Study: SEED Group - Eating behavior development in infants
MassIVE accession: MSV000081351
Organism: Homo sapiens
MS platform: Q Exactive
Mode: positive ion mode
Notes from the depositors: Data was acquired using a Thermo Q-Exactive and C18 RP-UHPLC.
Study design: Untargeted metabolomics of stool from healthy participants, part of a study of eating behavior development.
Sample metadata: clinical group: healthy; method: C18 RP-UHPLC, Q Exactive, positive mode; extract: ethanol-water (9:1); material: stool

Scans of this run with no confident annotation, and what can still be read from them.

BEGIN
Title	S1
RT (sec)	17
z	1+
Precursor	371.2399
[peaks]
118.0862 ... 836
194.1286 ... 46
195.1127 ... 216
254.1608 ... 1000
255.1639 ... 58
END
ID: Small ions: 118.0862 C5H12NO2+.

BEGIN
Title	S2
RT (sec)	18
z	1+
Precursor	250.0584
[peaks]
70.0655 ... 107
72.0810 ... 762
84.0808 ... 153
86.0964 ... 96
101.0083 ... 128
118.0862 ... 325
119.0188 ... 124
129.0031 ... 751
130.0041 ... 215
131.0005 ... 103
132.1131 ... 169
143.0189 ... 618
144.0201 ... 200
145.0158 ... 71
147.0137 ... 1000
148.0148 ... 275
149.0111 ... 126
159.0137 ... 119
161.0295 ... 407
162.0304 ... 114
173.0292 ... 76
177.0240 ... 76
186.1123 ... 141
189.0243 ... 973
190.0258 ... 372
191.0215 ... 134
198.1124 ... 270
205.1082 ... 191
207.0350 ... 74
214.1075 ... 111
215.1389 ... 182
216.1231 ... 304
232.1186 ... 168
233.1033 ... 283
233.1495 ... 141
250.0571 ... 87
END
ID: Small ions: 118.0862 C5H12NO2+, 86.0964 C5H12N+, 84.0808 C5H10N+, 72.0810 C4H10N+, 70.0655 C4H8N+. Possible markers: 84.0808 (lysine or pipecolate immonium).

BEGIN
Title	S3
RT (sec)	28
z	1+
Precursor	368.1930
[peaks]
70.0653 ... 99 (C4H8N+)
110.0712 ... 45 (C5H8N3+)
114.0549 ... 40 (C5H8NO2+)
116.0705 ... 63 (C5H10NO2+)
120.0807 ... 64 (C8H10N+)
125.0709 ... 54 (C6H9N2O+)
140.0817 ... 228 (C6H10N3O+)
158.0922 ... 54 (C6H12N3O2+)
165.1022 ... 146 (C9H13N2O+)
166.0855 ... 41 (C9H12NO2+)
167.1178 ... 127 (C9H15N2O+)
193.0969 ... 62 (C10H13N2O2+)
195.1126 ... 1000 (C10H15N2O2+)
196.1160 ... 47
235.1189 ... 566 (C11H15N4O2+)
236.1221 ... 131
251.1137 ... 70 (C11H15N4O3+)
254.1609 ... 60 (C11H20N5O2+)
292.1762 ... 48 (C14H22N5O2+ (loss of C2H4O3))
308.1708 ... 330 (C14H22N5O3+ (loss of C2H4O2))
320.1713 ... 375 (C15H22N5O3+ (loss of CH4O2))
350.1823 ... 251 (C16H24N5O4+ (loss of H2O))
368.1929 ... 877 (precursor)
END
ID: Ion formula probably C16H26N5O5+.

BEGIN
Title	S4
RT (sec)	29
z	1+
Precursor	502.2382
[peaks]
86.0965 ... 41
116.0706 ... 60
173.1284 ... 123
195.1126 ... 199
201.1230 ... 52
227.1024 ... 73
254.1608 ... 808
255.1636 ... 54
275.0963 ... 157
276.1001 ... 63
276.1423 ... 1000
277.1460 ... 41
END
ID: Small ions: 173.1284 C8H17N2O2+, 116.0706 C5H10NO2+.

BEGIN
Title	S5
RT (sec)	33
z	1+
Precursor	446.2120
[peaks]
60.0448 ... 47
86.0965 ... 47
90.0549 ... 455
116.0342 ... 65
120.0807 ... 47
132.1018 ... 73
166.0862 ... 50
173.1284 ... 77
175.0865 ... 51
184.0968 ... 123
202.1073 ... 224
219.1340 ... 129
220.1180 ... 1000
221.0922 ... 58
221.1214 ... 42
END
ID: Candidate ion formulas, none certain: C19H32N3O9+ (score 0.26, explains 97%). Small ions: 173.1284 C8H17N2O2+, 132.1018 C6H14NO2+, 116.0342 C4H6NO3+, 90.0549 C3H8NO2+.

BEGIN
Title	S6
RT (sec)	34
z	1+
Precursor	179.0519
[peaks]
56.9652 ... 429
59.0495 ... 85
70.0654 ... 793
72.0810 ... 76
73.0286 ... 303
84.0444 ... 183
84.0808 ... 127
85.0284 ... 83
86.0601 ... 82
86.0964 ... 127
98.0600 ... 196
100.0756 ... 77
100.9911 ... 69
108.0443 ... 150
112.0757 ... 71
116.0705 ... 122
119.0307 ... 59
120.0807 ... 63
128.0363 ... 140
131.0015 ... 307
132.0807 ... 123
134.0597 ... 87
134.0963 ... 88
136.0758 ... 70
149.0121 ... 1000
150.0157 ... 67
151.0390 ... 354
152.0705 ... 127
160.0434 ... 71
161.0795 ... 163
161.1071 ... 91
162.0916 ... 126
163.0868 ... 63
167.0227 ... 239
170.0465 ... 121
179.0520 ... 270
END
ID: Unknown.

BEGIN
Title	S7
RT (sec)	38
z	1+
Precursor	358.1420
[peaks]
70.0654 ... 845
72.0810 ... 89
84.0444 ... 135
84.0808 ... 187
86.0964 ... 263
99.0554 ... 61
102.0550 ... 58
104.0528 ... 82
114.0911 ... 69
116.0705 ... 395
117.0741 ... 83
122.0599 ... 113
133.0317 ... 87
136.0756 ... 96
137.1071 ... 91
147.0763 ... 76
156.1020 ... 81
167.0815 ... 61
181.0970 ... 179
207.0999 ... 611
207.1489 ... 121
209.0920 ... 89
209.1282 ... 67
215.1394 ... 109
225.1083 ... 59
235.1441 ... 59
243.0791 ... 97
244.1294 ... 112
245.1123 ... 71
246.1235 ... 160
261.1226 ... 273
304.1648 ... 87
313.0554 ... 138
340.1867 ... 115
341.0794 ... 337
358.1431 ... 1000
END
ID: Small ions: 167.0815 C8H11N2O2+, 156.1020 C8H14NO2+, 147.0763 C5H11N2O3+, 137.1071 C8H13N2+, 136.0756 C8H10NO+, 122.0599 C7H8NO+, 116.0705 C5H10NO2+, 114.0911 C6H12NO+, 102.0550 C4H8NO2+, 99.0554 C4H7N2O+, 86.0964 C5H12N+, 84.0808 C5H10N+, 84.0444 C4H6NO+, 72.0810 C4H10N+, 70.0654 C4H8N+. Possible markers: 86.0964 (leucine or isoleucine immonium), 84.0808 (lysine or pipecolate immonium), 84.0444 (glutamate or glutamine fragment).

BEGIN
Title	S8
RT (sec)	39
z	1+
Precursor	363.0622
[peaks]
70.0654 ... 104 (C4H8N+)
72.0811 ... 46 (C4H10N+)
84.0808 ... 45 (C5H10N+)
86.0964 ... 230 (C5H12N+)
105.0699 ... 77 (C8H9+)
116.0706 ... 47 (C5H10NO2+)
125.0708 ... 40 (C6H9N2O+)
129.0310 ... 91 (C7H6NaO+)
132.1016 ... 44
144.1016 ... 66
177.0633 ... 153 (C7H10N2NaO2+)
178.1338 ... 127
183.0919 ... 46
218.1385 ... 87
220.1444 ... 66
229.0974 ... 105 (C13H13N2O2+)
245.0907 ... 53
246.1338 ... 40
283.1047 ... 1000 (C14H16N2NaO3+ (loss of SO3))
284.1085 ... 62
297.1440 ... 98
317.1581 ... 73
345.1616 ... 49
363.0623 ... 379 (precursor)
END
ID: Tentatively cyclo(Pro-sTyr), O=C1NC(Cc2ccc(OS(=O)(=O)O)cc2)C(=O)N2CCCC12 or a related isomer (C14H16N2O6S, [M+Na]+). Class: Carboxylic acids and derivatives. This ion alone may not settle the call.

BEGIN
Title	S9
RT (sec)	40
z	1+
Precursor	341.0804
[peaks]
56.0499 ... 240 (C3H6N+)
70.0654 ... 981 (C4H8N+)
81.0336 ... 49 (C5H5O+)
86.0965 ... 136 (C5H12N+)
89.0596 ... 62 (C4H9O2+)
98.0600 ... 351 (C5H8NO+)
103.1229 ... 45
107.0491 ... 122 (C7H7O+)
133.0856 ... 41
136.0756 ... 734 (C8H10NO+)
147.0437 ... 41 (C9H7O2+)
154.0736 ... 121 (C7H10N2O2+•)
155.0815 ... 132 (C7H11N2O2+)
194.1369 ... 44
216.0326 ... 300 (C8H10NO4S+)
233.1283 ... 95 (C13H17N2O2+)
239.1489 ... 53
261.1230 ... 1000 (C14H17N2O3+ (loss of SO3))
262.1264 ... 82
299.0367 ... 47
317.0480 ... 54
341.0802 ... 576 (precursor)
END
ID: Likely cyclo(Pro-sTyr), O=C1NC(Cc2ccc(OS(=O)(=O)O)cc2)C(=O)N2CCCC12 or a close isomer (C14H16N2O6S, [M+H]+). Class: Carboxylic acids and derivatives.
Possible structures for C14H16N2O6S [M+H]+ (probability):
cyclo(Pro-sTyr), O=C1NC(Cc2ccc(OS(=O)(=O)O)cc2)C(=O)N2CCCC12, p=0.72
something else, p=0.28

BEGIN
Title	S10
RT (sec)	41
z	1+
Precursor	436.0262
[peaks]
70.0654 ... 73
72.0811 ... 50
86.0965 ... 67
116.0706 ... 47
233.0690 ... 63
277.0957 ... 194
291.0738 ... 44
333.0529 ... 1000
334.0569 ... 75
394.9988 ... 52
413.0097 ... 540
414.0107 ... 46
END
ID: Small ions: 86.0965 C5H12N+, 70.0654 C4H8N+.

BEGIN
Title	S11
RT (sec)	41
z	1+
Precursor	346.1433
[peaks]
70.0654 ... 122 (C4H8N+)
72.0810 ... 424 (C4H10N+)
84.0445 ... 329 (C4H6NO+)
84.0808 ... 109 (C5H10N+)
85.0284 ... 65 (C4H5O2+)
86.0601 ... 121 (C4H8NO+)
86.0965 ... 650 (C5H12N+)
89.0599 ... 42 (C4H9O2+)
102.0548 ... 41 (C4H8NO2+)
116.0706 ... 60 (C5H10NO2+)
118.0862 ... 195 (C5H12NO2+)
126.0915 ... 57 (C7H12NO+)
129.1021 ... 84 (C6H13N2O+)
130.0860 ... 61 (C6H12NO2+)
136.0759 ... 65 (C8H10NO+)
151.1228 ... 91 (C9H15N2+)
155.1177 ... 48 (C8H15N2O+)
159.0761 ... 46 (C6H11N2O3+)
169.1335 ... 351 (C9H17N2O+)
183.1126 ... 222 (C9H15N2O2+)
185.1641 ... 55 (C10H21N2O+)
197.1284 ... 1000 (C10H17N2O2+)
198.1318 ... 52
201.1233 ... 145 (C9H17N2O3+)
203.0225 ... 71
209.1287 ... 139 (C11H17N2O2+)
211.0898 ... 137 (C10H15N2OS+)
211.1081 ... 65 (C10H15N2O3+)
225.1235 ... 834 (C11H17N2O3+)
239.0847 ... 85 (C11H15N2O2S+)
257.0954 ... 141 (C11H17N2O3S+ (loss of C3H7NO2))
328.1311 ... 63 (C14H22N3O4S+ (loss of H2O))
346.1413 ... 103 (precursor)
END
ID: Ion formula probably C14H24N3O5S+.

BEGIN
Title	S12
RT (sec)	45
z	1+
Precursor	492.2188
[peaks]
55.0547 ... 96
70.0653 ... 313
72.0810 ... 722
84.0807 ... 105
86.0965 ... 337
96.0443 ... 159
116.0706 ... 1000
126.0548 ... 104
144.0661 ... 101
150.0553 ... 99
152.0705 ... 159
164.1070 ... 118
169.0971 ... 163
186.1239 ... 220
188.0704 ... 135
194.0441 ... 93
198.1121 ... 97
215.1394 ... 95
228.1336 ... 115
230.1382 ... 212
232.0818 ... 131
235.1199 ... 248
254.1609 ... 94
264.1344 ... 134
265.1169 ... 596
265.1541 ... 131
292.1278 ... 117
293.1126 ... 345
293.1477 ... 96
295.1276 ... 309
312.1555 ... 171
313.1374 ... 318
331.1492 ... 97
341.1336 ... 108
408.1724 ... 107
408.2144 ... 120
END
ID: Losses from the precursor: C6H12O6 to 312.1555. Small ions: 169.0971 C8H13N2O2+, 164.1070 C10H14NO+, 152.0705 C8H10NO2+, 144.0661 C6H10NO3+, 126.0548 C6H8NO2+, 116.0706 C5H10NO2+, 96.0443 C5H6NO+, 86.0965 C5H12N+, 84.0807 C5H10N+, 72.0810 C4H10N+, 70.0653 C4H8N+, 55.0547 C4H7+. Possible markers: 86.0965 (leucine or isoleucine immonium), 70.0653 (proline immonium).

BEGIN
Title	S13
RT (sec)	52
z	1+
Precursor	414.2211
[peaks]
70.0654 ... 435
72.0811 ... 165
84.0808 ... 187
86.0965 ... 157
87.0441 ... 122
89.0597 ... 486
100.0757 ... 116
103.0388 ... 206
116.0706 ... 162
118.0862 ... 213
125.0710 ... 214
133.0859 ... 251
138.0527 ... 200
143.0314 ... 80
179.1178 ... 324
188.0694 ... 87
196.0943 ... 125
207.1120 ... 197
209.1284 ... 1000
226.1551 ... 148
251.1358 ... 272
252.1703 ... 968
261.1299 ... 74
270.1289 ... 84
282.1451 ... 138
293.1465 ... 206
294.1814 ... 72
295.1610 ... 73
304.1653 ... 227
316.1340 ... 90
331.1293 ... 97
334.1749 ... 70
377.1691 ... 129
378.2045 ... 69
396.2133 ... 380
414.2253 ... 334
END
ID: Small ions: 125.0710 C6H9N2O+, 118.0862 C5H12NO2+, 116.0706 C5H10NO2+, 103.0388 C4H7O3+, 100.0757 C5H10NO+, 89.0597 C4H9O2+, 87.0441 C4H7O2+, 86.0965 C5H12N+, 84.0808 C5H10N+, 72.0811 C4H10N+, 70.0654 C4H8N+. Possible markers: 89.0597 (polyethylene glycol unit), 86.0965 (leucine or isoleucine immonium), 84.0808 (lysine or pipecolate immonium).

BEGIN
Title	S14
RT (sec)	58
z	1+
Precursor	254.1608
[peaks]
70.0653 ... 53 (C4H8N+)
149.1072 ... 40 (C9H13N2+)
167.1178 ... 81 (C9H15N2O+ (loss of C2H5N3O))
194.1287 ... 145 (C10H16N3O+ (loss of CH4N2O))
195.1127 ... 1000 (C10H15N2O2+ (loss of CH5N3))
196.1162 ... 46
235.1438 ... 120
236.1276 ... 61
237.1344 ... 61 (C11H17N4O2+ (loss of NH3))
254.1608 ... 868 (precursor)
END
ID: Tentatively Verpacamide A, NC(N)=NCCCC1NC(=O)C2CCCN2C1=O or a related isomer (C11H19N5O2, [M+H]+). Class: Carboxylic acids and derivatives.
Possible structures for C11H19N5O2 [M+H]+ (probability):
Verpacamide A, NC(N)=NCCCC1NC(=O)C2CCCN2C1=O, p=0.56
something else, p=0.44

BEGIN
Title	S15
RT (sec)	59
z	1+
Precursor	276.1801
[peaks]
60.0811 ... 116 (C3H10N+)
69.0701 ... 74 (C5H9+)
84.0444 ... 181 (C4H6NO+)
85.0284 ... 1000 (C4H5O2+)
103.0389 ... 81 (C4H7O3+)
115.0753 ... 72 (C6H11O2+)
120.0807 ... 823 (C8H10N+)
121.0840 ... 41
130.1225 ... 76 (C7H16NO+)
145.0494 ... 103 (C6H9O4+)
186.0911 ... 94
217.1071 ... 76 (C10H17O5+ (loss of C3H9N))
231.1126 ... 483
259.1074 ... 434
260.1109 ... 46
276.1797 ... 587 (precursor)
END
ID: Tentatively the lipid CAR 6:0;O (C13H25NO5, [M+H]+).

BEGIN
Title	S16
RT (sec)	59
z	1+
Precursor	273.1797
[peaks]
70.0654 ... 290 (C4H8N+)
72.0810 ... 122 (C4H10N+)
84.0809 ... 71 (C5H10N+)
86.0964 ... 117 (C5H12N+)
114.0913 ... 1000 (C6H12NO+)
115.0866 ... 44 (C5H11N2O+)
116.0705 ... 98 (C5H10NO2+)
127.0865 ... 162 (C6H11N2O+)
128.0707 ... 43 (C6H10NO2+)
129.1021 ... 133 (C6H13N2O+)
130.1225 ... 708 (C7H16NO+)
155.0814 ... 86 (C7H11N2O2+)
184.0282 ... 73
215.0893 ... 76
215.1384 ... 44 (C10H19N2O3+ (loss of C3H6O))
228.0176 ... 82
232.9281 ... 43
246.0283 ... 52
273.1790 ... 308 (precursor)
END
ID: Ion formula probably C13H25N2O4+.
